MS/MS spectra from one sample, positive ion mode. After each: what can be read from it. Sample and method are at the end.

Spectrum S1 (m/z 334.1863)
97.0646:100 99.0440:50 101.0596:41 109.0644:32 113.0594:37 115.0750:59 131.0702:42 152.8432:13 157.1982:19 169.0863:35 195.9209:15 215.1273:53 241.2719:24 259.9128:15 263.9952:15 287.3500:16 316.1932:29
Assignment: Ion formula probably C15H28NO7+. The call may need more than this one scan. Estimated probability 0.52. Retention 18.4 min.
Peak assignments: 97.0646 = C6H9O+ | 99.0440 = C5H7O2+ | 101.0596 = C5H9O2+ | 109.0644 = C7H9O+ | 113.0594 = C6H9O2+ | 115.0750 = C6H11O2+ | 131.0702 = C6H11O3+ | 169.0863 = C9H13O3+ | 215.1273 = C11H19O4+

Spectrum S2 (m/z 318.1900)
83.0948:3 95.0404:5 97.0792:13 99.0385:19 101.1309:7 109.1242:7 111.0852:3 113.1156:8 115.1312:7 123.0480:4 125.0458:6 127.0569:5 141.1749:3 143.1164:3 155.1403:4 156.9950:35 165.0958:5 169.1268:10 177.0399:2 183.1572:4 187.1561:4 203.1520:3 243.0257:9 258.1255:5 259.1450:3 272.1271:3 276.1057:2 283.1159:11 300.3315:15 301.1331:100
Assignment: Ion formula C15H28NO6+; adduct and structure open. This scan alone may not settle the call. Some main peaks are unassigned, so the spectrum may be mixed. Retention 18.5 min.

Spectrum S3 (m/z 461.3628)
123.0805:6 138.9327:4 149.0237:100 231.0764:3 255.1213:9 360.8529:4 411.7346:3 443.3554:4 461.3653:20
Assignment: Tentatively 1-O-decyl 2-O-(9-methyldecyl) benzene-1,2-dicarboxylate, CCCCCCCCCCOC(=O)c1ccccc1C(=O)OCCCCCCCCC(C)C or a related isomer (C29H48O4, [M+H]+). Likely class: Benzene and substituted derivatives. This scan alone may not settle the call. Estimated probability 0.51. Retention 18.5 min.
Peak assignments: 123.0805 = C8H11O+ | 149.0237 = C8H5O3+ | 461.3653 = precursor
Ranked candidates for C29H48O4 [M+H]+: 1-O-decyl 2-O-undecyl benzene-1,2-dicarboxylate, CCCCCCCCCCCOC(=O)c1ccccc1C(=O)OCCCCCCCCCC 22% | CCCCCCCCCCCCCCOC(=O)c1ccccc1C(=O)OC(C(C)C)C(C)C 4% | 2-O-heptan-2-yl 1-O-tetradecyl benzene-1,2-dicarboxylate, CCCCCCCCCCCCCCOC(=O)c1ccccc1C(=O)OC(C)CCCCC 3% | 1-O-decyl 2-O-(9-methyldecyl) benzene-1,2-dicarboxylate, CCCCCCCCCCOC(=O)c1ccccc1C(=O)OCCCCCCCCC(C)C 3% | none of these 68%

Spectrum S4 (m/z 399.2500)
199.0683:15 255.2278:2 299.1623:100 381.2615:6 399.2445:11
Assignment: [M+H]+ of C18H39O7P; best candidate, uncertain: Tri(butoxyethyl)phosphate, CCCCOCCOP(=O)(OCCOCCCC)OCCOCCCC. Estimated probability 0.53. Retention 18.5 min.
Peak assignments: 299.1623 = C12H28O6P+
Ranked candidates for C18H39O7P [M+H]+: Tri(butoxyethyl)phosphate, CCCCOCCOP(=O)(OCCOCCCC)OCCOCCCC 63% | tris[1-(2-methylpropoxy)ethyl] phosphate, CC(C)COC(C)OP(=O)(OC(C)OCC(C)C)OC(C)OCC(C)C 6% | none of these 31%

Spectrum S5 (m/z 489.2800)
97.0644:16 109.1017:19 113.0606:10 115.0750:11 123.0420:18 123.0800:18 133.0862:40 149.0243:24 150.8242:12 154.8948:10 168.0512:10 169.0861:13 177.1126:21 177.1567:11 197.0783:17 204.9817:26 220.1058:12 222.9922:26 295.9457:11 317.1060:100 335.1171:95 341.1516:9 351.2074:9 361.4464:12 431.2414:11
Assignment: Small ions: 169.0861 C9H13O3+, 133.0862 C6H13O3+, 115.0750 C6H11O2+, 109.1017 C8H13+, 97.0644 C6H9O+. No confident formula. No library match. Retention 18.5 min.

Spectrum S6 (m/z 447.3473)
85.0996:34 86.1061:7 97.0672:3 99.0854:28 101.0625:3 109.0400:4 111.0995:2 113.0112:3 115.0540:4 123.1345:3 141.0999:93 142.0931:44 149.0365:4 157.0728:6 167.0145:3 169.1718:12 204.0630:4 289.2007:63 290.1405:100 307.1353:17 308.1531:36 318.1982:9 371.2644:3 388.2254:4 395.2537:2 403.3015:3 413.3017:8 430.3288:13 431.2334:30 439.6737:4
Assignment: Ion formula probably C28H47O4+. This scan alone may not settle the call. Some main peaks are unassigned, so the spectrum may be mixed. Retention 18.6 min.

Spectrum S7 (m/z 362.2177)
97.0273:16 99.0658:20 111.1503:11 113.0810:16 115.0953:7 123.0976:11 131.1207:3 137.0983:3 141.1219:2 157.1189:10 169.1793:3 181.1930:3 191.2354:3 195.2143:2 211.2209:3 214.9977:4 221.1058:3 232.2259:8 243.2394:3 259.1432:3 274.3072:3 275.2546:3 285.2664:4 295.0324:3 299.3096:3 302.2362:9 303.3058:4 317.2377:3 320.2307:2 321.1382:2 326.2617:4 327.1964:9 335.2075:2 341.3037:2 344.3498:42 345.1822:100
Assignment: Ion formula probably C17H32NO7+. This scan alone may not settle the call. Retention 18.6 min.

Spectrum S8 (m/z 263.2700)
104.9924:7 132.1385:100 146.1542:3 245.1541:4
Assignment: Ion formula probably C14H35N2O2+. Estimated probability 0.74. Retention 18.6 min.
Peak assignments: 132.1385 = C7H18NO+

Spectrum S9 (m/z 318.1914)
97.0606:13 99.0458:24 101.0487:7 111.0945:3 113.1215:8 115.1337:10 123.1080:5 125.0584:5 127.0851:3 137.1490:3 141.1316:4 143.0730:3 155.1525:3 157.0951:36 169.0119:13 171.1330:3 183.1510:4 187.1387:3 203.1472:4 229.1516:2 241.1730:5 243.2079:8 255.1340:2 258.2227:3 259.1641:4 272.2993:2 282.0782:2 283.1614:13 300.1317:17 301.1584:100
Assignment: Ion formula C15H28NO6+; adduct and structure open. This scan alone may not settle the call. Some main peaks are unassigned, so the spectrum may be mixed. Retention 18.7 min.

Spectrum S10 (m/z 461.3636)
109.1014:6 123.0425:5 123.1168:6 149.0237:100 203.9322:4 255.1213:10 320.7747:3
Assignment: Small ions: 123.1168 C9H15+, 109.1014 C8H13+. No confident formula. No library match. Retention 18.7 min.

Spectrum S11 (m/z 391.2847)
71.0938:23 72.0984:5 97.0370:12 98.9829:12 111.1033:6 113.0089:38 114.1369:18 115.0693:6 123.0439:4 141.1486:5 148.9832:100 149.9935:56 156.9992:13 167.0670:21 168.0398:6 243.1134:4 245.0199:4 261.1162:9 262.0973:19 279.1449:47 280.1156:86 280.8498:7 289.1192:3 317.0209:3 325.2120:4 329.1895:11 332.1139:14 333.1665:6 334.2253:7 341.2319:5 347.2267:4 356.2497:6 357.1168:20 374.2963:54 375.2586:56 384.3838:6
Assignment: Ion formula probably C24H39O4+. This scan alone may not settle the call. Some main peaks are unassigned, so the spectrum may be mixed. Retention 18.7 min.

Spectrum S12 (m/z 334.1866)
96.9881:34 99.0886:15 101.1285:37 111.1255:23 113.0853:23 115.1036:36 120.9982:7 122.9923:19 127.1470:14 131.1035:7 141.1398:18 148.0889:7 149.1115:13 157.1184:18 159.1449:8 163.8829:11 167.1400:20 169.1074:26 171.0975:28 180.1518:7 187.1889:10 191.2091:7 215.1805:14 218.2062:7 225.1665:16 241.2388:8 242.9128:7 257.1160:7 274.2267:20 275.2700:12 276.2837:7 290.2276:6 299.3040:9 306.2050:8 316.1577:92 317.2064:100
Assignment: Ion formula probably C15H28NO7+. This scan alone may not settle the call. Retention 18.8 min.

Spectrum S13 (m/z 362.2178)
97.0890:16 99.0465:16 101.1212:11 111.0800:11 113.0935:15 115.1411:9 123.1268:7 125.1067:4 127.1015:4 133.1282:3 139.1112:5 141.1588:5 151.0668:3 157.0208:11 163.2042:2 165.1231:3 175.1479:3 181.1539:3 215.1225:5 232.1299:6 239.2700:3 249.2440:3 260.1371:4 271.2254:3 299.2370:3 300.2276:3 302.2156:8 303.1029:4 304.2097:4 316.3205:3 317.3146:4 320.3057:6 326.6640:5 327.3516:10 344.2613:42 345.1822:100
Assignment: Ion formula C17H32NO7+; adduct and structure open. This scan alone may not settle the call. Retention 18.8 min.

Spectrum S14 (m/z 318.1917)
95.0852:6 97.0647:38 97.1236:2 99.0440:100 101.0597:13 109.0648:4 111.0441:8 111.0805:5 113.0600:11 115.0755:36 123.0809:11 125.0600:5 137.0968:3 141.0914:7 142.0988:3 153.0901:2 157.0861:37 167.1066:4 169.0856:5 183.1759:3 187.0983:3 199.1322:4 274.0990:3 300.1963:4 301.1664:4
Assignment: Likely formula C15H24O6 ([M+NH4]+, ion C15H28NO6+). Estimated probability 0.87. Retention 18.9 min.
Peak assignments: 95.0852 = C7H11+ | 97.0647 = C6H9O+ | 99.0440 = C5H7O2+ | 101.0597 = C5H9O2+ | 109.0648 = C7H9O+ | 111.0441 = C6H7O2+ | 111.0805 = C7H11O+ | 113.0600 = C6H9O2+ | 115.0755 = C6H11O2+ | 123.0809 = C8H11O+ | 125.0600 = C7H9O2+ | 141.0914 = C8H13O2+ | 157.0861 = C8H13O3+ | 167.1066 = C10H15O2+ | 169.0856 = C9H13O3+ | 199.1322 = C11H19O3+
Ranked candidates for C15H24O6 [M+NH4]+: CC=COC1C(C2COC(C)(C)O2)OC2OC(C)(C)OC21 11% | none of these 89%

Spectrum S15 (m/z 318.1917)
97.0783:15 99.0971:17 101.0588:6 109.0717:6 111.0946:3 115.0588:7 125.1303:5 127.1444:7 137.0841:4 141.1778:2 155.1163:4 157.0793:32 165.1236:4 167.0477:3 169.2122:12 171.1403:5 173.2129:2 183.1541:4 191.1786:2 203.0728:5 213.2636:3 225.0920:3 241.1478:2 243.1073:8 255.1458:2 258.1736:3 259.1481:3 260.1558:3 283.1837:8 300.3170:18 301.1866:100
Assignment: Ion formula C15H28NO6+; adduct and structure open. This scan alone may not settle the call. Retention 18.9 min.

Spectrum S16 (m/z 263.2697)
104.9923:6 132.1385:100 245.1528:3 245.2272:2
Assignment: Ion formula probably C14H35N2O2+. Estimated probability 0.74. Retention 18.9 min.
Peak assignments: 132.1385 = C7H18NO+

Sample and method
Acquired on: LTQ Velos ETD
Run type: blank
Method: LC-MS/MS lipidomics positive mode
Dataset: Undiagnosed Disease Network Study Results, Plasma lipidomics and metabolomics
